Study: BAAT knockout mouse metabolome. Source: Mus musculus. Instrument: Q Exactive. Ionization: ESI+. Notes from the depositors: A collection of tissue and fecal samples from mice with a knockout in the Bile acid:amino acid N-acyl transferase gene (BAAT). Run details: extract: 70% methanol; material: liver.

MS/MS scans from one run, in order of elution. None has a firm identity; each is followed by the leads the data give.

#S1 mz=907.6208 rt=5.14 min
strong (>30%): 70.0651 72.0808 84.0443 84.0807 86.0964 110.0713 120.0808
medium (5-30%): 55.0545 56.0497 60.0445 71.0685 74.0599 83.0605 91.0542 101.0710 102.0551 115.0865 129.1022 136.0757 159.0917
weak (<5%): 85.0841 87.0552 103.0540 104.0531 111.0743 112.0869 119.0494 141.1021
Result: Small ions: 159.0917 C10H11N2+, 115.0865 C5H11N2O+, 110.0713 C5H8N3+, 102.0551 C4H8NO2+, 101.0710 C4H9N2O+, 91.0542 C7H7+, 86.0964 C5H12N+, 84.0807 C5H10N+, 84.0443 C4H6NO+, 83.0605 C4H7N2+, 74.0599 C3H8NO+, 72.0808 C4H10N+, 70.0651 C4H8N+, 60.0445 C2H6NO+, 56.0497 C3H6N+, 55.0545 C4H7+. Often a marker: 110.0713 (histidine immonium), 86.0964 (leucine or isoleucine immonium), 84.0807 (lysine or pipecolate immonium); isomers are possible. Formula: undetermined. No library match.

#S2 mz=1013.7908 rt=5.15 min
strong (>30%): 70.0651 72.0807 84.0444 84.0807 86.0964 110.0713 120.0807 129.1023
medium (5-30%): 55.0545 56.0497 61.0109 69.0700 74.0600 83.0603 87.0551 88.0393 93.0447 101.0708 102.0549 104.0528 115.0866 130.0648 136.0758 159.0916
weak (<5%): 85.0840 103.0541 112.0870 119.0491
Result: Small ions: 159.0916 C10H11N2+, 130.0648 C9H8N+, 115.0866 C5H11N2O+, 110.0713 C5H8N3+, 102.0549 C4H8NO2+, 101.0708 C4H9N2O+, 93.0447 C5H5N2+, 88.0393 C3H6NO2+, 87.0551 C3H7N2O+, 86.0964 C5H12N+, 84.0807 C5H10N+, 84.0444 C4H6NO+, 83.0603 C4H7N2+, 74.0600 C3H8NO+, 72.0807 C4H10N+, 70.0651 C4H8N+, 69.0700 C5H9+, 56.0497 C3H6N+, 55.0545 C4H7+. Often a marker: 110.0713 (histidine immonium), 86.0964 (leucine or isoleucine immonium), 84.0807 (lysine or pipecolate immonium); isomers are possible. Formula: undetermined. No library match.

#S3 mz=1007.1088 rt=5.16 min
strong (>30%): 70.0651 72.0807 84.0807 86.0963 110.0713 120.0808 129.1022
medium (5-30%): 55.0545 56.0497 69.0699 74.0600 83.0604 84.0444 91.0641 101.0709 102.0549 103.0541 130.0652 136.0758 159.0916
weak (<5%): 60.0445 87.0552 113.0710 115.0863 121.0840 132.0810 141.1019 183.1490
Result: Small ions: 159.0916 C10H11N2+, 130.0652 C9H8N+, 110.0713 C5H8N3+, 103.0541 C8H7+, 102.0549 C4H8NO2+, 101.0709 C4H9N2O+, 86.0963 C5H12N+, 84.0807 C5H10N+, 84.0444 C4H6NO+, 83.0604 C4H7N2+, 74.0600 C3H8NO+, 72.0807 C4H10N+, 70.0651 C4H8N+, 69.0699 C5H9+, 56.0497 C3H6N+, 55.0545 C4H7+. Often a marker: 110.0713 (histidine immonium), 86.0963 (leucine or isoleucine immonium), 84.0807 (lysine or pipecolate immonium); isomers are possible. Formula: undetermined. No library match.

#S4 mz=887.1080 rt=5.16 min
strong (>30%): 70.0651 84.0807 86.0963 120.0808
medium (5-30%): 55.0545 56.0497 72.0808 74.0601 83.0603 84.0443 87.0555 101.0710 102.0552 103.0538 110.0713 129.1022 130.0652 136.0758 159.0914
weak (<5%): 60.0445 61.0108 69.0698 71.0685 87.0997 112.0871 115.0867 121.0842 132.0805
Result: Small ions: 159.0914 C10H11N2+, 130.0652 C9H8N+, 110.0713 C5H8N3+, 103.0538 C8H7+, 102.0552 C4H8NO2+, 101.0710 C4H9N2O+, 87.0555 C3H7N2O+, 86.0963 C5H12N+, 84.0807 C5H10N+, 84.0443 C4H6NO+, 83.0603 C4H7N2+, 74.0601 C3H8NO+, 72.0808 C4H10N+, 70.0651 C4H8N+, 56.0497 C3H6N+, 55.0545 C4H7+. Often a marker: 110.0713 (histidine immonium), 86.0963 (leucine or isoleucine immonium), 84.0807 (lysine or pipecolate immonium); isomers are possible. Formula: undetermined. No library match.

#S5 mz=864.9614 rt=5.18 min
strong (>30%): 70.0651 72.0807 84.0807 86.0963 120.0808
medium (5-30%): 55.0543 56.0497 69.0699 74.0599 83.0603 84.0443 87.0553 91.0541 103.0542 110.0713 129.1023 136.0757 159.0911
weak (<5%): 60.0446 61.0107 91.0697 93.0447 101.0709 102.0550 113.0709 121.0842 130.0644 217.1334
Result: Small ions: 159.0911 C10H11N2+, 110.0713 C5H8N3+, 103.0542 C8H7+, 91.0541 C7H7+, 87.0553 C3H7N2O+, 86.0963 C5H12N+, 84.0807 C5H10N+, 84.0443 C4H6NO+, 83.0603 C4H7N2+, 74.0599 C3H8NO+, 72.0807 C4H10N+, 70.0651 C4H8N+, 69.0699 C5H9+, 56.0497 C3H6N+, 55.0543 C4H7+. Often a marker: 110.0713 (histidine immonium), 86.0963 (leucine or isoleucine immonium), 84.0807 (lysine or pipecolate immonium); isomers are possible. Formula: undetermined. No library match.

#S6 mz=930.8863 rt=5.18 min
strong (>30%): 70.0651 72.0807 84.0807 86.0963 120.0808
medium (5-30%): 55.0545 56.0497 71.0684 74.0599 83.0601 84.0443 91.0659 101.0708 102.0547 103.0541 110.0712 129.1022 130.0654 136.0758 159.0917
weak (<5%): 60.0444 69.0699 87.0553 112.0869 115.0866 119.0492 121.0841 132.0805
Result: Small ions: 159.0917 C10H11N2+, 130.0654 C9H8N+, 110.0712 C5H8N3+, 103.0541 C8H7+, 102.0547 C4H8NO2+, 101.0708 C4H9N2O+, 86.0963 C5H12N+, 84.0807 C5H10N+, 84.0443 C4H6NO+, 83.0601 C4H7N2+, 74.0599 C3H8NO+, 72.0807 C4H10N+, 70.0651 C4H8N+, 56.0497 C3H6N+, 55.0545 C4H7+. Often a marker: 110.0712 (histidine immonium), 86.0963 (leucine or isoleucine immonium), 84.0807 (lysine or pipecolate immonium); isomers are possible. Formula: undetermined. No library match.

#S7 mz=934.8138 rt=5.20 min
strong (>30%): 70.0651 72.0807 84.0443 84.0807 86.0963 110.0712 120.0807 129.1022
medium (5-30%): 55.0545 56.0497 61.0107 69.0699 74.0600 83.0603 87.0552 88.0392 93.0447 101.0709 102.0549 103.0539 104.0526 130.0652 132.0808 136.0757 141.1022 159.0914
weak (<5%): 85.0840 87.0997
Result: Small ions: 159.0914 C10H11N2+, 141.1022 C7H13N2O+, 132.0808 C9H10N+, 130.0652 C9H8N+, 110.0712 C5H8N3+, 103.0539 C8H7+, 102.0549 C4H8NO2+, 101.0709 C4H9N2O+, 93.0447 C5H5N2+, 88.0392 C3H6NO2+, 87.0552 C3H7N2O+, 86.0963 C5H12N+, 84.0807 C5H10N+, 84.0443 C4H6NO+, 83.0603 C4H7N2+, 74.0600 C3H8NO+, 72.0807 C4H10N+, 70.0651 C4H8N+, 69.0699 C5H9+, 56.0497 C3H6N+, 55.0545 C4H7+. Often a marker: 110.0712 (histidine immonium), 86.0963 (leucine or isoleucine immonium), 84.0807 (lysine or pipecolate immonium); isomers are possible. Formula: undetermined. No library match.

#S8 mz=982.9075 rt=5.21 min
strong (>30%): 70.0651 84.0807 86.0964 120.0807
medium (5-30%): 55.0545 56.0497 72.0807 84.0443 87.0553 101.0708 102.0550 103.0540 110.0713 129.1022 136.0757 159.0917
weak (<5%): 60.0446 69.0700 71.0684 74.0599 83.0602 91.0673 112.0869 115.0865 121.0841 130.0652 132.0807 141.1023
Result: Small ions: 159.0917 C10H11N2+, 110.0713 C5H8N3+, 103.0540 C8H7+, 102.0550 C4H8NO2+, 101.0708 C4H9N2O+, 87.0553 C3H7N2O+, 86.0964 C5H12N+, 84.0807 C5H10N+, 84.0443 C4H6NO+, 72.0807 C4H10N+, 70.0651 C4H8N+, 56.0497 C3H6N+, 55.0545 C4H7+. Often a marker: 110.0713 (histidine immonium), 86.0964 (leucine or isoleucine immonium), 84.0807 (lysine or pipecolate immonium); isomers are possible. Formula: undetermined. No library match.

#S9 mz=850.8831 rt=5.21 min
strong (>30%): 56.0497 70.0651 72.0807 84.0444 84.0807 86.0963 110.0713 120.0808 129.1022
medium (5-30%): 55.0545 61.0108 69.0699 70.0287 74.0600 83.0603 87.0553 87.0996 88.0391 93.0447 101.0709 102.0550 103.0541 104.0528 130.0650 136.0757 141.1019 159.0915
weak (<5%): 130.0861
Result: Small ions: 159.0915 C10H11N2+, 141.1019 C7H13N2O+, 130.0650 C9H8N+, 110.0713 C5H8N3+, 103.0541 C8H7+, 102.0550 C4H8NO2+, 101.0709 C4H9N2O+, 93.0447 C5H5N2+, 88.0391 C3H6NO2+, 87.0553 C3H7N2O+, 86.0963 C5H12N+, 84.0807 C5H10N+, 84.0444 C4H6NO+, 83.0603 C4H7N2+, 74.0600 C3H8NO+, 72.0807 C4H10N+, 70.0651 C4H8N+, 70.0287 C3H4NO+, 69.0699 C5H9+, 56.0497 C3H6N+, 55.0545 C4H7+. Often a marker: 110.0713 (histidine immonium), 86.0963 (leucine or isoleucine immonium), 84.0807 (lysine or pipecolate immonium); isomers are possible. Formula: undetermined. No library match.

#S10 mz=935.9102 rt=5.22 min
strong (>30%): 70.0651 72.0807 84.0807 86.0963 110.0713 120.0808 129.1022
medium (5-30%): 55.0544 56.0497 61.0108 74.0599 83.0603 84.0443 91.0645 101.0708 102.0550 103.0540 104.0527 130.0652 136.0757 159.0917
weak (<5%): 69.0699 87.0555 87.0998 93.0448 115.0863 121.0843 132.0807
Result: Small ions: 159.0917 C10H11N2+, 130.0652 C9H8N+, 110.0713 C5H8N3+, 103.0540 C8H7+, 102.0550 C4H8NO2+, 101.0708 C4H9N2O+, 86.0963 C5H12N+, 84.0807 C5H10N+, 84.0443 C4H6NO+, 83.0603 C4H7N2+, 74.0599 C3H8NO+, 72.0807 C4H10N+, 70.0651 C4H8N+, 56.0497 C3H6N+, 55.0544 C4H7+. Often a marker: 110.0713 (histidine immonium), 86.0963 (leucine or isoleucine immonium), 84.0807 (lysine or pipecolate immonium); isomers are possible. Formula: undetermined. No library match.

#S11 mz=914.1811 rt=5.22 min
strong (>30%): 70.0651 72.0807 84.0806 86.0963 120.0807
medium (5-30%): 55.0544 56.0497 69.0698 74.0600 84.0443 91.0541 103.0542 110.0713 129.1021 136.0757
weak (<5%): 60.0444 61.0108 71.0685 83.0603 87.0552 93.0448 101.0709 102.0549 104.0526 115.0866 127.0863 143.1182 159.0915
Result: Small ions: 110.0713 C5H8N3+, 103.0542 C8H7+, 91.0541 C7H7+, 86.0963 C5H12N+, 84.0806 C5H10N+, 84.0443 C4H6NO+, 74.0600 C3H8NO+, 72.0807 C4H10N+, 70.0651 C4H8N+, 69.0698 C5H9+, 56.0497 C3H6N+, 55.0544 C4H7+. Often a marker: 110.0713 (histidine immonium), 86.0963 (leucine or isoleucine immonium), 84.0806 (lysine or pipecolate immonium); isomers are possible. Formula: undetermined. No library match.

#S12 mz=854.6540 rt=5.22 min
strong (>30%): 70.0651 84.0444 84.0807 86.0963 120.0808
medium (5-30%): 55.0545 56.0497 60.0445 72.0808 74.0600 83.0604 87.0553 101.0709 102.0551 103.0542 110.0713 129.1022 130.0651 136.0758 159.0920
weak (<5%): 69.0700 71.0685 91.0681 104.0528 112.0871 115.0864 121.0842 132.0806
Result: Small ions: 159.0920 C10H11N2+, 130.0651 C9H8N+, 110.0713 C5H8N3+, 103.0542 C8H7+, 102.0551 C4H8NO2+, 101.0709 C4H9N2O+, 87.0553 C3H7N2O+, 86.0963 C5H12N+, 84.0807 C5H10N+, 84.0444 C4H6NO+, 83.0604 C4H7N2+, 74.0600 C3H8NO+, 72.0808 C4H10N+, 70.0651 C4H8N+, 60.0445 C2H6NO+, 56.0497 C3H6N+, 55.0545 C4H7+. Often a marker: 110.0713 (histidine immonium), 86.0963 (leucine or isoleucine immonium), 84.0807 (lysine or pipecolate immonium); isomers are possible. Formula: undetermined. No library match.

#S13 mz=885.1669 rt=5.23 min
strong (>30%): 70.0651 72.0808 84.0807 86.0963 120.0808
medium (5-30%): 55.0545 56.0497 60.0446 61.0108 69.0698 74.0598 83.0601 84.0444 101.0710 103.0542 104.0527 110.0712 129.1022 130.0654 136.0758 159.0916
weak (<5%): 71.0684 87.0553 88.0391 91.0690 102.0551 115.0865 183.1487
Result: Small ions: 159.0916 C10H11N2+, 130.0654 C9H8N+, 110.0712 C5H8N3+, 103.0542 C8H7+, 101.0710 C4H9N2O+, 86.0963 C5H12N+, 84.0807 C5H10N+, 84.0444 C4H6NO+, 83.0601 C4H7N2+, 74.0598 C3H8NO+, 72.0808 C4H10N+, 70.0651 C4H8N+, 69.0698 C5H9+, 60.0446 C2H6NO+, 56.0497 C3H6N+, 55.0545 C4H7+. Often a marker: 110.0712 (histidine immonium), 86.0963 (leucine or isoleucine immonium), 84.0807 (lysine or pipecolate immonium); isomers are possible. Formula: undetermined. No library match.

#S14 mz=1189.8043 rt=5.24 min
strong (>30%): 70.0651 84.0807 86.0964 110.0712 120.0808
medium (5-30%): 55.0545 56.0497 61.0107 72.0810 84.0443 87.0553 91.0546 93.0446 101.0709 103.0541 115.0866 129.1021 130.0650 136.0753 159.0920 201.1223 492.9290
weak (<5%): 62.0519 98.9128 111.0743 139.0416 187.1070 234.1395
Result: Small ions: 159.0920 C10H11N2+, 130.0650 C9H8N+, 115.0866 C5H11N2O+, 110.0712 C5H8N3+, 103.0541 C8H7+, 101.0709 C4H9N2O+, 93.0446 C5H5N2+, 91.0546 C7H7+, 87.0553 C3H7N2O+, 86.0964 C5H12N+, 84.0807 C5H10N+, 84.0443 C4H6NO+, 72.0810 C4H10N+, 70.0651 C4H8N+, 56.0497 C3H6N+, 55.0545 C4H7+. Often a marker: 110.0712 (histidine immonium), 86.0964 (leucine or isoleucine immonium), 84.0807 (lysine or pipecolate immonium); isomers are possible. Formula: undetermined. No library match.

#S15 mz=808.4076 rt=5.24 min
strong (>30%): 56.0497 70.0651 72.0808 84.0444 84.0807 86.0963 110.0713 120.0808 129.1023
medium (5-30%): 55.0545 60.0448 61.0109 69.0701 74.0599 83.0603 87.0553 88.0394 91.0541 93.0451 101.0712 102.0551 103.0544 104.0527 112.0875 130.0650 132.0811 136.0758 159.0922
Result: Small ions: 159.0922 C10H11N2+, 132.0811 C9H10N+, 130.0650 C9H8N+, 110.0713 C5H8N3+, 103.0544 C8H7+, 102.0551 C4H8NO2+, 101.0712 C4H9N2O+, 93.0451 C5H5N2+, 91.0541 C7H7+, 88.0394 C3H6NO2+, 87.0553 C3H7N2O+, 86.0963 C5H12N+, 84.0807 C5H10N+, 84.0444 C4H6NO+, 83.0603 C4H7N2+, 74.0599 C3H8NO+, 72.0808 C4H10N+, 70.0651 C4H8N+, 69.0701 C5H9+, 60.0448 C2H6NO+, 56.0497 C3H6N+, 55.0545 C4H7+. Often a marker: 110.0713 (histidine immonium), 86.0963 (leucine or isoleucine immonium), 84.0807 (lysine or pipecolate immonium); isomers are possible. Formula: undetermined. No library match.

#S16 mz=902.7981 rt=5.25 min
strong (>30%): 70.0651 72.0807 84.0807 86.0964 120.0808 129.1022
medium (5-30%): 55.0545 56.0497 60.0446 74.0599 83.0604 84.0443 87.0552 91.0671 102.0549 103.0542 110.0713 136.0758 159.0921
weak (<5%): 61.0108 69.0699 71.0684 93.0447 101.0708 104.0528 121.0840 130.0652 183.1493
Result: Small ions: 159.0921 C10H11N2+, 110.0713 C5H8N3+, 103.0542 C8H7+, 102.0549 C4H8NO2+, 87.0552 C3H7N2O+, 86.0964 C5H12N+, 84.0807 C5H10N+, 84.0443 C4H6NO+, 83.0604 C4H7N2+, 74.0599 C3H8NO+, 72.0807 C4H10N+, 70.0651 C4H8N+, 60.0446 C2H6NO+, 56.0497 C3H6N+, 55.0545 C4H7+. Often a marker: 110.0713 (histidine immonium), 86.0964 (leucine or isoleucine immonium), 84.0807 (lysine or pipecolate immonium); isomers are possible. Formula: undetermined. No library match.

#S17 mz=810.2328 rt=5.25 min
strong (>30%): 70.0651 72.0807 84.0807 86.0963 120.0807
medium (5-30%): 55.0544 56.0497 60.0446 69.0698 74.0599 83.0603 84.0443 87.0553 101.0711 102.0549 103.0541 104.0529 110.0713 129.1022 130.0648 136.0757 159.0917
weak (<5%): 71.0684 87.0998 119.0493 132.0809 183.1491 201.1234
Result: Small ions: 159.0917 C10H11N2+, 130.0648 C9H8N+, 110.0713 C5H8N3+, 103.0541 C8H7+, 102.0549 C4H8NO2+, 101.0711 C4H9N2O+, 87.0553 C3H7N2O+, 86.0963 C5H12N+, 84.0807 C5H10N+, 84.0443 C4H6NO+, 83.0603 C4H7N2+, 74.0599 C3H8NO+, 72.0807 C4H10N+, 70.0651 C4H8N+, 69.0698 C5H9+, 60.0446 C2H6NO+, 56.0497 C3H6N+, 55.0544 C4H7+. Often a marker: 110.0713 (histidine immonium), 86.0963 (leucine or isoleucine immonium), 84.0807 (lysine or pipecolate immonium); isomers are possible. Formula: undetermined. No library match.

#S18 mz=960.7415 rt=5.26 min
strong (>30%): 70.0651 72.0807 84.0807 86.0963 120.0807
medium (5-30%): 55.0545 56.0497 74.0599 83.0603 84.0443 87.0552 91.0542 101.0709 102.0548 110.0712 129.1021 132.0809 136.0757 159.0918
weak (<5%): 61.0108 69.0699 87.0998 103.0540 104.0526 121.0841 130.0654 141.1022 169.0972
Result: Small ions: 159.0918 C10H11N2+, 132.0809 C9H10N+, 110.0712 C5H8N3+, 102.0548 C4H8NO2+, 101.0709 C4H9N2O+, 91.0542 C7H7+, 87.0552 C3H7N2O+, 86.0963 C5H12N+, 84.0807 C5H10N+, 84.0443 C4H6NO+, 83.0603 C4H7N2+, 74.0599 C3H8NO+, 72.0807 C4H10N+, 70.0651 C4H8N+, 56.0497 C3H6N+, 55.0545 C4H7+. Often a marker: 110.0712 (histidine immonium), 86.0963 (leucine or isoleucine immonium), 84.0807 (lysine or pipecolate immonium); isomers are possible. Formula: undetermined. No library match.

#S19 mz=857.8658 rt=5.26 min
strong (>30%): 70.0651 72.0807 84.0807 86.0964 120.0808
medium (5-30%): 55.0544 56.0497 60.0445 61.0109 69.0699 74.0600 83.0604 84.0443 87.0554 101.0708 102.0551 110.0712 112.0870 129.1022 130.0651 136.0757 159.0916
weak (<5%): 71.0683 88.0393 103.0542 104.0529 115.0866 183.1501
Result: Small ions: 159.0916 C10H11N2+, 130.0651 C9H8N+, 112.0870 C5H10N3+, 110.0712 C5H8N3+, 102.0551 C4H8NO2+, 101.0708 C4H9N2O+, 87.0554 C3H7N2O+, 86.0964 C5H12N+, 84.0807 C5H10N+, 84.0443 C4H6NO+, 83.0604 C4H7N2+, 74.0600 C3H8NO+, 72.0807 C4H10N+, 70.0651 C4H8N+, 69.0699 C5H9+, 60.0445 C2H6NO+, 56.0497 C3H6N+, 55.0544 C4H7+. Often a marker: 110.0712 (histidine immonium), 86.0964 (leucine or isoleucine immonium), 84.0807 (lysine or pipecolate immonium); isomers are possible. Formula: undetermined. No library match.
